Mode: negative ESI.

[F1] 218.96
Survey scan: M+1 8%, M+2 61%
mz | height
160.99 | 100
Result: Composition C8H5Cl2O3-; not identified further. A better scan would help confirm this. Eluted at 21.8 min. CE 35.

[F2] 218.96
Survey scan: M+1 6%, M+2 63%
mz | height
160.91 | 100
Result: Composition C8H5Cl2O3-; not identified further. A better scan would help confirm this. Eluted at 21.8 min. CE 35.

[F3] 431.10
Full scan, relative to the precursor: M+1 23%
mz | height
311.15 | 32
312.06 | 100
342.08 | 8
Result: Best ion formula, uncertain: C21H19O10-. Confidence 0.64. Eluted at 21.9 min. CE 35.

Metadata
Listed for the study as a whole: Jatropha curcas, blank sample
Acquired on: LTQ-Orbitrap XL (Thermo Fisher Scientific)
Sample: isolate: KDRI2022_SE15_JC0001; dev stage: stage 1 (female flower-buds); organism: Jatropha curcas
Data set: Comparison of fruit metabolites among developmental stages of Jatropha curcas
